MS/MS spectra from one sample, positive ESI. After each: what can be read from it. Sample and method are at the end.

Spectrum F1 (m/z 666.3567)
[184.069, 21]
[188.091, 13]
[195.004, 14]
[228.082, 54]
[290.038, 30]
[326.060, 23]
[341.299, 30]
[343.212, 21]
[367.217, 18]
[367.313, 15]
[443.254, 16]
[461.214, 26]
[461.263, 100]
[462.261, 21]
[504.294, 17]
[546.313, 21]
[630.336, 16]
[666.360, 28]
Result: Assigned ions: 461.214 C18H38O11P+, 443.254 C21H41NaO6P+, 228.082 C8H15NNaO5+, 188.091 C8H14NO4+. Ion formula probably C29H58NNaO12P+. (p = 0.63). Retention time: 6.3 min.

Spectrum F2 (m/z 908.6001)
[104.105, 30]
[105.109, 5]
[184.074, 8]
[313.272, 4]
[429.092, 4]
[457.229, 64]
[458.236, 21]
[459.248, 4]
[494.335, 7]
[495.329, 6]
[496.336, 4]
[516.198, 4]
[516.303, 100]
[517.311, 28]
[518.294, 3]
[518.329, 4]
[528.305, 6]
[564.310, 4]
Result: Ion formula probably C50H87NO11P+. This scan alone may not settle the call. (p = 0.72). Retention time: 5.6 min.

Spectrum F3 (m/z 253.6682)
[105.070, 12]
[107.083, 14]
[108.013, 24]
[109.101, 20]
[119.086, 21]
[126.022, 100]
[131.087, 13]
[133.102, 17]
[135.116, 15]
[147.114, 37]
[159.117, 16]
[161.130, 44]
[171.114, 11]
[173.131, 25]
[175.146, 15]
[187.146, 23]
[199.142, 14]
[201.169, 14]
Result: Unknown. Retention time: 5.2 min.

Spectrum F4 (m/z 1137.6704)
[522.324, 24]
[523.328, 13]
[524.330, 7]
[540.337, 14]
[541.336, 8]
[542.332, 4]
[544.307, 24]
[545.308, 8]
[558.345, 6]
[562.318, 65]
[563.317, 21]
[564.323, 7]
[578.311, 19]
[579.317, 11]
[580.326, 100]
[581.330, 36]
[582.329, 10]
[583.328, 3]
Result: Ion formula probably C58H102N2NaO14S2+. Much of the strong signal is not assigned to this ion. Retention time: 4.9 min.

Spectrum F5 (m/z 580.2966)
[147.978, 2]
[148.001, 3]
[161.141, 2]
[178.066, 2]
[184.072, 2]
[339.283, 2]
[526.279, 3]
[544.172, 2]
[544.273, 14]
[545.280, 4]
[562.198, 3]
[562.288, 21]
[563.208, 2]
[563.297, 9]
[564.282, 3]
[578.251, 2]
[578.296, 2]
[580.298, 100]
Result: Losses from the precursor: H2O to 562.288, 2 H2O to 544.273. Retention time: 5.4 min.

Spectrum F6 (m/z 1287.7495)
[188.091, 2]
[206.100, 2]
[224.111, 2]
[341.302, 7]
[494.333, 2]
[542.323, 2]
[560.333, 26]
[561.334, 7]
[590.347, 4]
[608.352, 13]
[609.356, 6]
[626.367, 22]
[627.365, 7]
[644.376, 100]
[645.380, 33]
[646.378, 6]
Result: Ion formula C58H117N2O24P2+; adduct and structure open. Another ion of the same compound would help confirm this. Much of the strong signal is not assigned to this ion. Retention time: 6.2 min.

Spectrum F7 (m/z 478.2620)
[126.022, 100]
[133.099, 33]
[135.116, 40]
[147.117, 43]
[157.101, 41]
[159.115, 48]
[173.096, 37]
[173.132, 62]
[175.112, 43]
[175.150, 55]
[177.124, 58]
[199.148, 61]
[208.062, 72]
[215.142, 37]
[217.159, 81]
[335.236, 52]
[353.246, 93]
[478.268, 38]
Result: Likely formula C26H39NO5S ([M+H]+, ion C26H40NO5S+). Class: Steroids and steroid derivatives. (p = 0.88). Retention time: 4.9 min.
Chance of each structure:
  CC(CCC(=O)NCCS(=O)(=O)O)C1CCC2C3C=CC4=CC(=O)CCC4(C)C3CCC12C as [M+H]+ (in silico) 0.17
  CC(CCC(=O)NCCS(=O)(=O)O)C1CCC2C3C(O)CC4=CC(=O)CCC4(C)C3CCC12C as [M+H-H2O]+ 0.06
  none of these 0.77

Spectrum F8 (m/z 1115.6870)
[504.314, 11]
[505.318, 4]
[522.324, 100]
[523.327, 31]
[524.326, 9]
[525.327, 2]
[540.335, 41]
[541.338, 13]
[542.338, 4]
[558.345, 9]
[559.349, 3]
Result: Ion formula C58H103N2O14S2+; adduct and structure open. Much of the strong signal is not assigned to this ion. Retention time: 4.9 min.

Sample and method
Source given for the study: animalia
MS platform: maXis
Preparation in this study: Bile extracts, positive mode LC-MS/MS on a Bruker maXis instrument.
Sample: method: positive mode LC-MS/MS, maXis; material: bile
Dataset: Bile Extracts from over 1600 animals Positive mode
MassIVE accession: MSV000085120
